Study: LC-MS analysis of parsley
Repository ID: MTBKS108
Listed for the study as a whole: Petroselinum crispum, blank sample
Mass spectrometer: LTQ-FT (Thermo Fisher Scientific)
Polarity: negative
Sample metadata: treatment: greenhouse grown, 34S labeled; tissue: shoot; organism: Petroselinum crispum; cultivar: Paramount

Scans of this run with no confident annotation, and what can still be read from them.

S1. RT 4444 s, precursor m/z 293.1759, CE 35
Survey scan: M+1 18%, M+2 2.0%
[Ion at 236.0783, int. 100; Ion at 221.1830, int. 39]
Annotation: Ion formula probably C17H25O4-. A better scan would help confirm this. Much of the strong signal is not assigned to this ion.

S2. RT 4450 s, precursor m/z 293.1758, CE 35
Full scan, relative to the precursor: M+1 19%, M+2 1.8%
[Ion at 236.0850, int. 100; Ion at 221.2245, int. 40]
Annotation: Ion formula probably C17H25O4-. Much of the strong signal is not assigned to this ion.

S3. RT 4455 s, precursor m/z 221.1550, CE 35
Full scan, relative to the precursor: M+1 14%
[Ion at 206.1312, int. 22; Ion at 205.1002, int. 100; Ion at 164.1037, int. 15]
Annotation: Ion formula probably C14H21O2-. A better scan would help confirm this. Much of the strong signal is not assigned to this ion.

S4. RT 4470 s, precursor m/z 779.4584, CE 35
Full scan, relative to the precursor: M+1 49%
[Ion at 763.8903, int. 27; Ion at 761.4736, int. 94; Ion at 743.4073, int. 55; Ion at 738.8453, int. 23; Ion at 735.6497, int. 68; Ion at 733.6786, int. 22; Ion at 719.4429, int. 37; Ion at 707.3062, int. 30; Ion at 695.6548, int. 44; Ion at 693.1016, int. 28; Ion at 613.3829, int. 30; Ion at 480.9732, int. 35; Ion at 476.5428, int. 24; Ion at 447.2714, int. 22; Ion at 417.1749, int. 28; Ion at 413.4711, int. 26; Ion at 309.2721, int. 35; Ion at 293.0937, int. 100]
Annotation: Ion formula probably C42H67O13-. Much of the strong signal is not assigned to this ion.

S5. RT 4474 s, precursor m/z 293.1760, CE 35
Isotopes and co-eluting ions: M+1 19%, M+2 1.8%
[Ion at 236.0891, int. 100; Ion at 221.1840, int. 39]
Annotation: Ion formula probably C17H25O4-. Much of the strong signal is not assigned to this ion.

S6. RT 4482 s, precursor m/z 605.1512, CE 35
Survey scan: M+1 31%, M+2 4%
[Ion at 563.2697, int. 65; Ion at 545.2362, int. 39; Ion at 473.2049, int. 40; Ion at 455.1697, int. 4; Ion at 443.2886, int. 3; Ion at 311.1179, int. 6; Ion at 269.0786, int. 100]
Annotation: Ion formula probably C28H29O15-. A better scan would help confirm this. Much of the strong signal is not assigned to this ion.

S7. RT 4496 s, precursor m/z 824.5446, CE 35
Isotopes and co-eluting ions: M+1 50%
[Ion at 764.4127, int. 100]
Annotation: Ion formula probably C45H79NO10P-. A better scan would help confirm this. Much of the strong signal is not assigned to this ion.

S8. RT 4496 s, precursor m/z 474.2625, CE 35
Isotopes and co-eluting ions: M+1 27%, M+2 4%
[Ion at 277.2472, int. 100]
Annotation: Ion formula probably C23H41NO7P-. A better scan would help confirm this.

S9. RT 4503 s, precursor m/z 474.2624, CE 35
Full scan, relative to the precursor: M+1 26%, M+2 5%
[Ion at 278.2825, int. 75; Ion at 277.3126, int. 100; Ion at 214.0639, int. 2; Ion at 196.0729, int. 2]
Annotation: Ion formula probably C23H41NO7P-. A better scan would help confirm this.

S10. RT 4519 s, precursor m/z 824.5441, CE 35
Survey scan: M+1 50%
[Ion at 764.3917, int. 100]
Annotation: Ion formula probably C45H79NO10P-. A better scan would help confirm this. Much of the strong signal is not assigned to this ion.

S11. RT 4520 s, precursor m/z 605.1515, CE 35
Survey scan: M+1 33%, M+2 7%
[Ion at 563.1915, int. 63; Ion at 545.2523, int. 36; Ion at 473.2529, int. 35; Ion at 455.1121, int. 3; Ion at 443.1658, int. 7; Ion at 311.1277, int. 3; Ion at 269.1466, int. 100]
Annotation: Ion formula probably C28H29O15-. A better scan would help confirm this. Much of the strong signal is not assigned to this ion.

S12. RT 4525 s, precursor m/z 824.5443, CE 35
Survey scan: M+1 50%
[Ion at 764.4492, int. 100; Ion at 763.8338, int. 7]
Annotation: Ion formula probably C45H79NO10P-. A better scan would help confirm this. Much of the strong signal is not assigned to this ion.

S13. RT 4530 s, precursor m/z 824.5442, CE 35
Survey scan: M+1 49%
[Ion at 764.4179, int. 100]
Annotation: Ion formula probably C45H79NO10P-. A better scan would help confirm this. Much of the strong signal is not assigned to this ion.

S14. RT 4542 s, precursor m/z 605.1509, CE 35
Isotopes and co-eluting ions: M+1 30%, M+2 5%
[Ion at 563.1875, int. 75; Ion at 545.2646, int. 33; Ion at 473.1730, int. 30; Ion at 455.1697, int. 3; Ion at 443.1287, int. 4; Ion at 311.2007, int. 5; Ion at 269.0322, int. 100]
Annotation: Ion formula probably C28H29O15-. A better scan would help confirm this. Much of the strong signal is not assigned to this ion.

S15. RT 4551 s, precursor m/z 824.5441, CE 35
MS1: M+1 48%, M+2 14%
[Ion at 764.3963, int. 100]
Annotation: Ion formula probably C45H79NO10P-. Much of the strong signal is not assigned to this ion.

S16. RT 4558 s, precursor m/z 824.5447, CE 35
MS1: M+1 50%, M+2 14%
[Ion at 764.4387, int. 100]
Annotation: Ion formula probably C45H79NO10P-. A better scan would help confirm this. Much of the strong signal is not assigned to this ion.

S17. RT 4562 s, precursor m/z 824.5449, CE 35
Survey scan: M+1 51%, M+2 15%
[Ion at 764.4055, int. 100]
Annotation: Ion formula probably C45H79NO10P-. A better scan would help confirm this. Much of the strong signal is not assigned to this ion.

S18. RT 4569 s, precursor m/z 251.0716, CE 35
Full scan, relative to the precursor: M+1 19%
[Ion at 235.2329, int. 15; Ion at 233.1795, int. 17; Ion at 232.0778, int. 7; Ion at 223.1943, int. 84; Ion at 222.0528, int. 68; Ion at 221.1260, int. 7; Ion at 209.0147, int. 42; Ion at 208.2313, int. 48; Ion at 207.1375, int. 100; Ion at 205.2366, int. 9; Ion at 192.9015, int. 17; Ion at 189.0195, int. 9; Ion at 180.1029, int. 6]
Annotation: Ion formula C16H11O3-; adduct and structure open. A better scan would help confirm this.

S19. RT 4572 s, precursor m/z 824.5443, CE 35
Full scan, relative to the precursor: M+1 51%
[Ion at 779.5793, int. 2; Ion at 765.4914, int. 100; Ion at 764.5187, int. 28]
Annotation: Ion formula probably C45H79NO10P-.

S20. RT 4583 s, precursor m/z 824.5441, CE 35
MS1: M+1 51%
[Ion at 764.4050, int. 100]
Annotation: Ion formula probably C45H79NO10P-. A better scan would help confirm this. Much of the strong signal is not assigned to this ion.

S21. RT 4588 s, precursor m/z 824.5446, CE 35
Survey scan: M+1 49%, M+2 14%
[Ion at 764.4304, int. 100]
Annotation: Ion formula probably C45H79NO10P-. A better scan would help confirm this. Much of the strong signal is not assigned to this ion.

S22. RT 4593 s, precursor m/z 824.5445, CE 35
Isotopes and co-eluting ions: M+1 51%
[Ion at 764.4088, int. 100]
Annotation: Ion formula probably C45H79NO10P-. A better scan would help confirm this. Much of the strong signal is not assigned to this ion.

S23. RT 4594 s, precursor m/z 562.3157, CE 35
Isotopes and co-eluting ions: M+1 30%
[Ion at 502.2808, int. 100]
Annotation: Ion formula probably C27H49NO9P-. A better scan would help confirm this. Much of the strong signal is not assigned to this ion.

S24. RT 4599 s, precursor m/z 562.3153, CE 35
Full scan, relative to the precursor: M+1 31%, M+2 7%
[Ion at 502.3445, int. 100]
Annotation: Ion formula probably C27H49NO9P-. A better scan would help confirm this. Much of the strong signal is not assigned to this ion.

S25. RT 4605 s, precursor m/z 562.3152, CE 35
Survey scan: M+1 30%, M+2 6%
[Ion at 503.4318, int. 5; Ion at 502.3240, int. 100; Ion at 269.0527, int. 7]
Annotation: Ion formula probably C27H49NO9P-. A better scan would help confirm this. Much of the strong signal is not assigned to this ion.
